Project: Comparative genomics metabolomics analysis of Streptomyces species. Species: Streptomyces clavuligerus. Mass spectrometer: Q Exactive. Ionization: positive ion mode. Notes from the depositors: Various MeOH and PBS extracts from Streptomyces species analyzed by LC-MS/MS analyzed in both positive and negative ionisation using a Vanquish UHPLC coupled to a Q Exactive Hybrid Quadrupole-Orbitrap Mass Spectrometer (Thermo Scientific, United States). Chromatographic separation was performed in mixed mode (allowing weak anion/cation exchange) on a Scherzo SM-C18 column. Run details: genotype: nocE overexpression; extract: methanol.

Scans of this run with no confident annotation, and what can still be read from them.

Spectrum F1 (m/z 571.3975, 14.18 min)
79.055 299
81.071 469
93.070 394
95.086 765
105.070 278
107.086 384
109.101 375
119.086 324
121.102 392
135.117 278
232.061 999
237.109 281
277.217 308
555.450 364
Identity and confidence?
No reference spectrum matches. Formula: undetermined. Fragments with one fitting formula: 135.117 C10H15+, 121.102 C9H13+, 119.086 C9H11+, 109.101 C8H13+, 107.086 C8H11+, 95.086 C7H11+, 93.070 C7H9+, 79.055 C6H7+.

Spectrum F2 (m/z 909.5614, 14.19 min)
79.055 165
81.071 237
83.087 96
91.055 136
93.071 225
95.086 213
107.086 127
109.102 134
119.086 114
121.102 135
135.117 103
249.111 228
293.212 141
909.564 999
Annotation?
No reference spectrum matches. Formula: undetermined. Fragments with one fitting formula: 135.117 C10H15+, 121.102 C9H13+, 107.086 C8H11+.

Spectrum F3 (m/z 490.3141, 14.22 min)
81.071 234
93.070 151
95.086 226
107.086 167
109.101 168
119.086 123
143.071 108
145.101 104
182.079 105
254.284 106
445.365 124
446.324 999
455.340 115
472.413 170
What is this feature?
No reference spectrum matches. Ranked ion formulas (unconfirmed): C26H45NNaO6+ 0.08. Fragments with one fitting formula: 145.101 C11H13+, 143.071 C7H11O3+, 119.086 C9H11+, 109.101 C8H13+, 107.086 C8H11+, 95.086 C7H11+, 93.070 C7H9+.

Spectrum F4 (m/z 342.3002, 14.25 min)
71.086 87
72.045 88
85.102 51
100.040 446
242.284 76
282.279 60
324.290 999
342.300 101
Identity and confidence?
Likely 4-(hexadecylamino)-4-oxobutanoic acid, CCCCCCCCCCCCCCCCNC(=O)CCC(=O)O or a close isomer (C20H39NO3, [M+H]+).
Candidates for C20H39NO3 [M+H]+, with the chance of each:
- 4-(hexadecylamino)-4-oxobutanoic acid, CCCCCCCCCCCCCCCCNC(=O)CCC(=O)O, p=72%
- something else, p=28%

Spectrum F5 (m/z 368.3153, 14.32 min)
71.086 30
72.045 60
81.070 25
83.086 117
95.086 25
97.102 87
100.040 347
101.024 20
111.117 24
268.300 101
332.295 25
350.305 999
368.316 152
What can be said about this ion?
Likely 4-[[(Z)-octadec-9-enyl]amino]-4-oxobutanoic acid, CCCCCCCCC=CCCCCCCCCNC(=O)CCC(=O)O or a close isomer (C22H41NO3, [M+H]+).
Candidates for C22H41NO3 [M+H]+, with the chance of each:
- 4-[[(Z)-octadec-9-enyl]amino]-4-oxobutanoic acid, CCCCCCCCC=CCCCCCCCCNC(=O)CCC(=O)O, p=72%
- something else, p=28%

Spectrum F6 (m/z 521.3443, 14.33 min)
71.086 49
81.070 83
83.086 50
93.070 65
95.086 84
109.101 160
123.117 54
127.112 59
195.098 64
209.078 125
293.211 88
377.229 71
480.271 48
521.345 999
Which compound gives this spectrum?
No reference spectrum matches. Formula: undetermined. Fragments with one fitting formula: 127.112 C8H15O+, 123.117 C9H15+, 109.101 C8H13+, 95.086 C7H11+, 93.070 C7H9+, 83.086 C6H11+, 81.070 C6H9+, 71.086 C5H11+.

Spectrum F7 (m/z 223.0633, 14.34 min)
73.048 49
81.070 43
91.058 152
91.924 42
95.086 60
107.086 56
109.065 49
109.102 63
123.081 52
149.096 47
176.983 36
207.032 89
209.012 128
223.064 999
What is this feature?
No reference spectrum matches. Formula: undetermined. Fragments with one fitting formula: 109.065 C7H9O+, 107.086 C8H11+, 95.086 C7H11+, 81.070 C6H9+.

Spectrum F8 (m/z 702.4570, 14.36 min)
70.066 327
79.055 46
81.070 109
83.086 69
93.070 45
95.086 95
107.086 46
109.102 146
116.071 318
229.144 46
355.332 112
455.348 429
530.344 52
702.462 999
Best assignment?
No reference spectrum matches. Formula: undetermined. Fragments with one fitting formula: 116.071 C5H10NO2+, 109.102 C8H13+, 107.086 C8H11+, 95.086 C7H11+, 93.070 C7H9+, 81.070 C6H9+, 79.055 C6H7+.

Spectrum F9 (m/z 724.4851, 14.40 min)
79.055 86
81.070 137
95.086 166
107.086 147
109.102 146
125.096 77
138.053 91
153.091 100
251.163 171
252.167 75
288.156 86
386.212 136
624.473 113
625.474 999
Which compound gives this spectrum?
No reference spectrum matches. Formula: undetermined. Fragments with one fitting formula: 125.096 C8H13O+, 109.102 C8H13+, 107.086 C8H11+, 95.086 C7H11+, 81.070 C6H9+.

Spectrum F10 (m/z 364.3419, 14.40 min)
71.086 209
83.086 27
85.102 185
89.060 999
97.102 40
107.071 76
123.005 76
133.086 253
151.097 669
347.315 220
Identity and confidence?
[M+NH4]+ of C20H42O4; a weak lead is 2-[2-(2-tetradecoxyethoxy)ethoxy]ethanol, CCCCCCCCCCCCCCOCCOCCOCCO or something close to it.
Candidates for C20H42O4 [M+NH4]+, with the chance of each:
- 2-[2-(2-tetradecoxyethoxy)ethoxy]ethanol, CCCCCCCCCCCCCCOCCOCCOCCO, p=61%
- something else, p=39%

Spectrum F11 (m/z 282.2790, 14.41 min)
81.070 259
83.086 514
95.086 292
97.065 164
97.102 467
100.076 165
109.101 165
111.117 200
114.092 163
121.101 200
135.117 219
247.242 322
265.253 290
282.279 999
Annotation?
Tentatively the lipid FA 18:1 amide (C18H35NO, [M+H]+).

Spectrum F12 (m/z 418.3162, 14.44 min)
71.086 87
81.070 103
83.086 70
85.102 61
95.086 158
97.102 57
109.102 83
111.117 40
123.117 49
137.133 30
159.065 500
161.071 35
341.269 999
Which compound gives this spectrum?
Best ion formula, uncertain: C22H44NO6+.

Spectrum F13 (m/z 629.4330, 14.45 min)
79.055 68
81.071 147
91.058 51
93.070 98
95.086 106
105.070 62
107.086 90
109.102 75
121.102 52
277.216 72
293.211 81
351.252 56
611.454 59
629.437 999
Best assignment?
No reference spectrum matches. Formula: undetermined. Fragments with one fitting formula: 121.102 C9H13+, 109.102 C8H13+, 107.086 C8H11+, 105.070 C8H9+, 95.086 C7H11+, 93.070 C7H9+, 79.055 C6H7+.

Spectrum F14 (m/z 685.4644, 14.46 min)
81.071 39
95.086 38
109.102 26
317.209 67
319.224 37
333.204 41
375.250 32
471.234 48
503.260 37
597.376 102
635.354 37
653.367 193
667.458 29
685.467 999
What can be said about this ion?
Best ion formula, uncertain: C39H66NaO8+.

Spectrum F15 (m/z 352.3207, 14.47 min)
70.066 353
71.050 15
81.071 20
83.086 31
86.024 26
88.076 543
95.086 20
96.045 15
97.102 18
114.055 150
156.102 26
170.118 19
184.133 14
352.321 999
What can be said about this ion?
[M+H]+ of C22H41NO2; a weak lead is 1-[(3S)-3-hydroxypyrrolidin-1-yl]octadec-9-en-1-one, CCCCCCCCC=CCCCCCCCC(=O)N1CCC(O)C1 or something close to it.
Candidates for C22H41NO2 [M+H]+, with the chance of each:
- 1-[(3S)-3-hydroxypyrrolidin-1-yl]octadec-9-en-1-one, CCCCCCCCC=CCCCCCCCC(=O)N1CCC(O)C1, p=38%
- something else, p=62%

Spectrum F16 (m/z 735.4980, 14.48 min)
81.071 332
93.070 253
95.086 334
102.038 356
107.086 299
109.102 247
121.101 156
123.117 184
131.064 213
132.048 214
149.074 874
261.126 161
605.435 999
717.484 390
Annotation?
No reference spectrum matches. Formula: undetermined. Fragments with one fitting formula: 123.117 C9H15+, 121.101 C9H13+, 109.102 C8H13+, 107.086 C8H11+, 95.086 C7H11+, 93.070 C7H9+.

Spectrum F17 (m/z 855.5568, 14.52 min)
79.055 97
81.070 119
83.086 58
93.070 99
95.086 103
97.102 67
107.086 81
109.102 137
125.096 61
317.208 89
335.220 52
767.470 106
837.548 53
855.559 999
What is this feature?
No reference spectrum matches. Formula: undetermined. Neutral losses: H2O to 837.548. Fragments with one fitting formula: 125.096 C8H13O+, 109.102 C8H13+, 107.086 C8H11+, 97.102 C7H13+, 95.086 C7H11+, 93.070 C7H9+, 81.070 C6H9+.

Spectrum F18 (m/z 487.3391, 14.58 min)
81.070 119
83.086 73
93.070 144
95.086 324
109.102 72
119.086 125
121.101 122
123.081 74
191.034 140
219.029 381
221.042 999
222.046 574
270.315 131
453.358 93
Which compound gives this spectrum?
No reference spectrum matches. Formula: undetermined. Fragments with one fitting formula: 123.081 C8H11O+, 121.101 C9H13+, 119.086 C9H11+, 95.086 C7H11+, 93.070 C7H9+, 83.086 C6H11+, 81.070 C6H9+.

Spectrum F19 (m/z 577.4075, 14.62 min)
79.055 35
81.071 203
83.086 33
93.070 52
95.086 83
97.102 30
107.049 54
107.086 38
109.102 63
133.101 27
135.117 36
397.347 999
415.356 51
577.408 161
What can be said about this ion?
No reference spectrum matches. Ranked ion formulas (unconfirmed): C38H57O2S+ 0.18. Fragments with one fitting formula: 109.102 C8H13+, 107.049 C7H7O+, 95.086 C7H11+, 93.070 C7H9+, 81.071 C6H9+.

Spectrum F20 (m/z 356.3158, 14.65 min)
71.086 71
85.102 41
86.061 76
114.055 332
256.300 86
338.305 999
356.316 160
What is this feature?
[M+H]+ of C21H41NO3; a weak lead is 4-[hexadecyl(methyl)amino]-4-oxobutanoic acid, CCCCCCCCCCCCCCCCN(C)C(=O)CCC(=O)O or something close to it.
Candidates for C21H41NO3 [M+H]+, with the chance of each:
- 4-[hexadecyl(methyl)amino]-4-oxobutanoic acid, CCCCCCCCCCCCCCCCN(C)C(=O)CCC(=O)O, p=68%
- CCCCCCCCCCCCCCCCCNC(=O)CCC(=O)O (in silico), p=3%
- something else, p=29%

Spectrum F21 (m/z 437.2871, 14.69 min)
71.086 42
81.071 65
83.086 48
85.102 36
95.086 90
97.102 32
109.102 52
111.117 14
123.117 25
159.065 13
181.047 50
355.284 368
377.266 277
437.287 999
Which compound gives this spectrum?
Best ion formula, uncertain: C23H42NaO6+.

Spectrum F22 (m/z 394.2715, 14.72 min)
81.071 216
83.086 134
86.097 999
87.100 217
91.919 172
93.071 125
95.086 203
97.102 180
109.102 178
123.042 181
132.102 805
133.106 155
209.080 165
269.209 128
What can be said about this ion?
Likely formula C21H41NO3 ([M+K]+, ion C21H41KNO3+). Another ion of the same compound would help confirm this.

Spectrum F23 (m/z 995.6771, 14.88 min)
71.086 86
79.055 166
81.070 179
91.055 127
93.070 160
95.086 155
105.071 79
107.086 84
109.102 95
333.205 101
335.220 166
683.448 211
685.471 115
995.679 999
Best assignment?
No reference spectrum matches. Formula: undetermined. Fragments with one fitting formula: 107.086 C8H11+, 95.086 C7H11+, 93.070 C7H9+, 91.055 C7H7+, 81.070 C6H9+. Commonly read as 91.055 (benzyl or tropylium), though other structures fit.

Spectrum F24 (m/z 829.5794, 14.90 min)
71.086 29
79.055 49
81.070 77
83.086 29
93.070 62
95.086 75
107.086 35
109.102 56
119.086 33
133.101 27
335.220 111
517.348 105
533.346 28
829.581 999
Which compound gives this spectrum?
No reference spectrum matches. Formula: undetermined. Fragments with one fitting formula: 133.101 C10H13+, 119.086 C9H11+, 109.102 C8H13+, 95.086 C7H11+, 93.070 C7H9+, 81.070 C6H9+.

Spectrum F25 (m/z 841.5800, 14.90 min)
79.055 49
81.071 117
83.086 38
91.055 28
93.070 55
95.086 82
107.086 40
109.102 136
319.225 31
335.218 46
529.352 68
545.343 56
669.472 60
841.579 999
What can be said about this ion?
Best ion formula, uncertain: C48H82NaO10+.

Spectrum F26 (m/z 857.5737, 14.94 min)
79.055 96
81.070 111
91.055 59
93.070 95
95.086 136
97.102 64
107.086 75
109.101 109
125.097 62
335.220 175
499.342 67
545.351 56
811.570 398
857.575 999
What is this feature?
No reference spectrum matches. Formula: undetermined. Neutral losses: CH2O2 to 811.570. Fragments with one fitting formula: 109.101 C8H13+, 95.086 C7H11+, 93.070 C7H9+, 81.070 C6H9+.

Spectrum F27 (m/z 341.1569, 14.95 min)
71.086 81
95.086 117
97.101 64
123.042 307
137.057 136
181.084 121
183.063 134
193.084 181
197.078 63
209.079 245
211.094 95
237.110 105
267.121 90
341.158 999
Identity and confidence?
Likely formula C15H26O7 ([M+Na]+, ion C15H26NaO7+).

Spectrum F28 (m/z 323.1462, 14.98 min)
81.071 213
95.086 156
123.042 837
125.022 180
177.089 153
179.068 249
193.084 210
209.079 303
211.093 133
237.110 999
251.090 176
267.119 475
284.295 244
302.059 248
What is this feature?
Likely formula C15H24O6 ([M+Na]+, ion C15H24NaO6+). A better scan would help confirm this.
Candidates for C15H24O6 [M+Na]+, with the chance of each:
- C=CCOC1C(C2COC(C)(C)O2)OC2OC(C)(C)OC21, p=6%
- C=CCC1(O)C(C2COC(C)(C)O2)OC2OC(C)(C)OC21, p=5%
- C=CC1(O)C2OC(C)(C)OC2OC1(C)C1COC(C)(C)O1, p=3%
- something else, p=86%

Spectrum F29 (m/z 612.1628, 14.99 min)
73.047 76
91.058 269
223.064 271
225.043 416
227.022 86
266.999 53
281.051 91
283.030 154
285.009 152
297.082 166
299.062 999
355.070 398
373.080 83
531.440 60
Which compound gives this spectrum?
Likely siloxane background ion.
